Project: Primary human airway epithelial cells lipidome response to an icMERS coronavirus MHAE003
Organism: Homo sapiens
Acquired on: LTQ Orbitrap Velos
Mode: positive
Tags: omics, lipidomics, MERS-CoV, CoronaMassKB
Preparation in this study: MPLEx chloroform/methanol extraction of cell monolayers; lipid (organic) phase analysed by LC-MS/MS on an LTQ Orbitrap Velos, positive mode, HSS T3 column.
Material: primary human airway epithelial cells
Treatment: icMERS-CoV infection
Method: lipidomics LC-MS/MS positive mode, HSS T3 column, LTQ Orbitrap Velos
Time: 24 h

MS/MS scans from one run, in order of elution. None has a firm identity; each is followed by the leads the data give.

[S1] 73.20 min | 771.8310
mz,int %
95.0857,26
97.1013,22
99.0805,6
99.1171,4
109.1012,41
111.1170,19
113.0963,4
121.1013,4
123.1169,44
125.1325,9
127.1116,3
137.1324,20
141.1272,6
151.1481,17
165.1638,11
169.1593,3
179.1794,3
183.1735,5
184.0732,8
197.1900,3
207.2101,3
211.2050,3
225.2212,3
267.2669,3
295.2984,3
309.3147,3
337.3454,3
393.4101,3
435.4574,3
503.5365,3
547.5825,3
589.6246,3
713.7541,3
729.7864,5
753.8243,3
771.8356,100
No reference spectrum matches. No confident formula. Neutral losses: C3H6 to 729.7864. Fragments with one fitting formula: 169.1593 C11H21O+, 165.1638 C12H21+, 151.1481 C11H19+, 137.1324 C10H17+, 125.1325 C9H17+, 123.1169 C9H15+, 121.1013 C9H13+, 113.0963 C7H13O+, 111.1170 C8H15+, 109.1012 C8H13+, 99.1171 C7H15+, 97.1013 C7H13+, 95.0857 C7H11+.

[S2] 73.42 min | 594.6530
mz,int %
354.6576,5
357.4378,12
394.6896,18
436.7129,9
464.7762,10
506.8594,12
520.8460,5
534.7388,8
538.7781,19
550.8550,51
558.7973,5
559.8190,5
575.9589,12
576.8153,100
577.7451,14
Composition C40H84NO+; not identified further. A better scan would help confirm this.

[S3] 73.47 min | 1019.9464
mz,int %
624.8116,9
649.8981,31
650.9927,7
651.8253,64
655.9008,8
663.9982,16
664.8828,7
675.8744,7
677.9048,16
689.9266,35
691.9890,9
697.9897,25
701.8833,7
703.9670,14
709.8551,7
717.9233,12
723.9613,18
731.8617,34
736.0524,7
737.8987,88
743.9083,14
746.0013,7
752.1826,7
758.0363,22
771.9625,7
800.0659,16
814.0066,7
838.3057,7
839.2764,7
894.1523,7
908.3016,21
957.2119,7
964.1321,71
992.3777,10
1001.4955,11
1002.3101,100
Best ion formula, uncertain: C72H123O2+. A better scan would help confirm this.

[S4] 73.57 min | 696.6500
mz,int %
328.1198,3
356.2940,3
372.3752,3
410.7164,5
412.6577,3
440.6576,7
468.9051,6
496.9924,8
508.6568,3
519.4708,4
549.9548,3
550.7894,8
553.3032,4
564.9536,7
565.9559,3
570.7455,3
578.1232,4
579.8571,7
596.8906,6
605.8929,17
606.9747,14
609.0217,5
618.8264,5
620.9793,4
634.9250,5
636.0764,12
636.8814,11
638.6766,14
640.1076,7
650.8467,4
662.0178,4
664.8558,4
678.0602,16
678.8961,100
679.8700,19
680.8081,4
Best ion formula, uncertain: C43H86NO5+. A better scan would help confirm this.

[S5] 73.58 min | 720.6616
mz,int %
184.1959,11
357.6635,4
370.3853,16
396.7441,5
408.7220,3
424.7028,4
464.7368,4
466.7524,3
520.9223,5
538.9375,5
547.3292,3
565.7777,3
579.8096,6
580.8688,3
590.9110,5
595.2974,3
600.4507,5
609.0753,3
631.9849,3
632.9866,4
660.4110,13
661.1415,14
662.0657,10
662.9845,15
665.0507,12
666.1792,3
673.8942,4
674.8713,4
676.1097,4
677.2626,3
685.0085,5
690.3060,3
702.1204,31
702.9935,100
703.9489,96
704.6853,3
Best ion formula, uncertain: C49H86NO2+. A better scan would help confirm this.

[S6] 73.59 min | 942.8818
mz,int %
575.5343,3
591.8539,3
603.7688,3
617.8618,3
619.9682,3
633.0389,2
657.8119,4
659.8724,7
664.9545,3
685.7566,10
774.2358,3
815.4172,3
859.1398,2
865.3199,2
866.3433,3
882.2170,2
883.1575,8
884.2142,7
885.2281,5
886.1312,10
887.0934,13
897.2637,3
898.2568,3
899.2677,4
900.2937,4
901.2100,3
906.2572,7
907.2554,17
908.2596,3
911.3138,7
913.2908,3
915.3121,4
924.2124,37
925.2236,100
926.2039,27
Best ion formula, uncertain: C61H116NO5+. A better scan would help confirm this.

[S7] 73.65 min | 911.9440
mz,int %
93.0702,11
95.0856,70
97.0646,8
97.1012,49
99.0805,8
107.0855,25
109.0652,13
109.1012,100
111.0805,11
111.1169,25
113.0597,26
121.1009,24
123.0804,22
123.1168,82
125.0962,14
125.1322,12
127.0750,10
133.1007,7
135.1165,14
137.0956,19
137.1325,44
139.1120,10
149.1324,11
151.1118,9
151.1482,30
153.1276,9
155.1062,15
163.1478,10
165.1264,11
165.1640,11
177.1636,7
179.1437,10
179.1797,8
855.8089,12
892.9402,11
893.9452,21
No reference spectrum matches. No confident formula. Fragments with one fitting formula: 165.1640 C12H21+, 163.1478 C12H19+, 153.1276 C10H17O+, 151.1482 C11H19+, 149.1324 C11H17+, 139.1120 C9H15O+, 137.1325 C10H17+, 135.1165 C10H15+, 133.1007 C10H13+, 125.1322 C9H17+, 123.1168 C9H15+, 121.1009 C9H13+, 111.1169 C8H15+, 109.1012 C8H13+, 109.0652 C7H9O+, 107.0855 C8H11+, 97.1012 C7H13+, 95.0856 C7H11+, 93.0702 C7H9+.

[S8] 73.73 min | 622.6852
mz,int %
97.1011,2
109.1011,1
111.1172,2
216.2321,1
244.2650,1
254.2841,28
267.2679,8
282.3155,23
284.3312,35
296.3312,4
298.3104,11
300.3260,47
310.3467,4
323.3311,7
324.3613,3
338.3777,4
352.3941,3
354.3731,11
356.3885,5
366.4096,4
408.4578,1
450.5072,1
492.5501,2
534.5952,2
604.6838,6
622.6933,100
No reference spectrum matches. Formula candidates: C42H88NO+ (96% of fragment height). Under C42H88NO+: peaks explained: 492.5501 C34H70N+, 366.4096 C25H52N+, 356.3885 C23H50NO+, 354.3731 C23H48NO+, 352.3941 C24H50N+, 338.3777 C23H48N+, 324.3613 C22H46N+, 323.3311 C22H43O+, 310.3467 C21H44N+, 300.3260 C19H42NO+, 298.3104 C19H40NO+, 296.3312 C20H42N+, 284.3312 C19H42N+, 282.3155 C19H40N+, 267.2679 C18H35O+, 254.2841 C17H36N+, 97.1011 C7H13+.

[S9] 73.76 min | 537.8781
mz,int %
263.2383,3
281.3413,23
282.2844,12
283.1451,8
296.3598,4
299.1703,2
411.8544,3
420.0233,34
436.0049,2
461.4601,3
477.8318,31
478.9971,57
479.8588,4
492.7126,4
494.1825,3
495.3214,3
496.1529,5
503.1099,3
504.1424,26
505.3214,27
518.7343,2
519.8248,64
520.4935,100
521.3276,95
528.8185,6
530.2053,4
Likely inorganic or metal-containing ion. A better scan would help confirm this.

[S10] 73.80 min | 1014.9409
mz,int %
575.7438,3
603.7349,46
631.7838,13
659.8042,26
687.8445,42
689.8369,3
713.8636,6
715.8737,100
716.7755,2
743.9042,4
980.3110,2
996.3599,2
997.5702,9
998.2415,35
Best ion formula, uncertain: C65H124NO6+.

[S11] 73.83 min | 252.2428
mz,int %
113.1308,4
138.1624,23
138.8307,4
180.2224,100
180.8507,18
Composition C15H30N3+; not identified further. A better scan would help confirm this. Some main peaks are unassigned, so the spectrum may be mixed.

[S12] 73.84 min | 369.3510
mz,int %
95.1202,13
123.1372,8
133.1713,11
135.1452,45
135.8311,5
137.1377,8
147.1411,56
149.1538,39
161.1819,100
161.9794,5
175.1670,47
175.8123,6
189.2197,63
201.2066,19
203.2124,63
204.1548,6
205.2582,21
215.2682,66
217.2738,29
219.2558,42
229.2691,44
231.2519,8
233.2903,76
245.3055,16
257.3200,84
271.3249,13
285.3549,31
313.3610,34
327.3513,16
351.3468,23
Composition C27H45+; not identified further. A better scan would help confirm this. Some main peaks are unassigned, so the spectrum may be mixed.

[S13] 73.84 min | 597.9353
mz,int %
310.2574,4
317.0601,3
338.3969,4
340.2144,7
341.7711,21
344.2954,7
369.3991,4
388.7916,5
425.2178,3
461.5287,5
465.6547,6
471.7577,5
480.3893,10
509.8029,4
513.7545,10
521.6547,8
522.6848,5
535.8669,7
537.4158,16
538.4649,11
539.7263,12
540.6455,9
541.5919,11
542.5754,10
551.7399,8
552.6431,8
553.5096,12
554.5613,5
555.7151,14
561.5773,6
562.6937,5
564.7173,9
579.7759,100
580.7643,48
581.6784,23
Likely inorganic or metal-containing ion.

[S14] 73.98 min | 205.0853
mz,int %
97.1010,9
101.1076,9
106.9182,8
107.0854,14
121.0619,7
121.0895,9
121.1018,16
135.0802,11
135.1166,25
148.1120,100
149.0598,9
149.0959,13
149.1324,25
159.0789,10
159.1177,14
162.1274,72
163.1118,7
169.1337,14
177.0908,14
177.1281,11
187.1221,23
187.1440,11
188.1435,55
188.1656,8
Best ion formula, uncertain: C12H13O3+. This spectrum alone may not be enough to confirm it.

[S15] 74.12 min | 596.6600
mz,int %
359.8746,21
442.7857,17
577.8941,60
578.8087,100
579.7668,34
Likely inorganic or metal-containing ion.
